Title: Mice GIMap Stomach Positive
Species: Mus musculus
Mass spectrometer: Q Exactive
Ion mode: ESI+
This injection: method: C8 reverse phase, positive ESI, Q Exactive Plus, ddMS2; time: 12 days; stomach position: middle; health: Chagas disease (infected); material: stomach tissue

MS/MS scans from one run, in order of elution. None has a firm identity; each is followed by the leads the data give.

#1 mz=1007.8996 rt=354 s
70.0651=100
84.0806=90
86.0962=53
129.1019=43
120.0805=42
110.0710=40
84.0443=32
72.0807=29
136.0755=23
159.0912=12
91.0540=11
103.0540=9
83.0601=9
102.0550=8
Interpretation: By mass alone: 129.1019 C6H13N2O+, 120.0805 C8H10N+, 110.0710 C5H8N3+, 86.0962 C5H12N+, 84.0806 C5H10N+, 84.0443 C4H6NO+, 72.0807 C4H10N+, 70.0651 C4H8N+.

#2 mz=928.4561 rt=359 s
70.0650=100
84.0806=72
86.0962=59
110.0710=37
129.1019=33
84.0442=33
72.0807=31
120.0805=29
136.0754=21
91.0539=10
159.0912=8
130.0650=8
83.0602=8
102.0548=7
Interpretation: By mass alone: 129.1019 C6H13N2O+, 120.0805 C8H10N+, 110.0710 C5H8N3+, 86.0962 C5H12N+, 84.0806 C5H10N+, 84.0442 C4H6NO+, 72.0807 C4H10N+, 70.0650 C4H8N+.

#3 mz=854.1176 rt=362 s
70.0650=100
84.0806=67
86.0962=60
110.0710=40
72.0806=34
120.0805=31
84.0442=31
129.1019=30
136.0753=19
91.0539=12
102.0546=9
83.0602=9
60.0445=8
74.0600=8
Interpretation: By mass alone: 129.1019 C6H13N2O+, 120.0805 C8H10N+, 110.0710 C5H8N3+, 86.0962 C5H12N+, 84.0806 C5H10N+, 84.0442 C4H6NO+, 72.0806 C4H10N+, 70.0650 C4H8N+.

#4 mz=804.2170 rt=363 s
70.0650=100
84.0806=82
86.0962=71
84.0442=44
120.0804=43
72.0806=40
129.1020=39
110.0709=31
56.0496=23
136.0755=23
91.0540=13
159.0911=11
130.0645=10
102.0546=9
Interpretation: By mass alone: 129.1020 C6H13N2O+, 120.0804 C8H10N+, 110.0709 C5H8N3+, 86.0962 C5H12N+, 84.0806 C5H10N+, 84.0442 C4H6NO+, 72.0806 C4H10N+, 70.0650 C4H8N+.
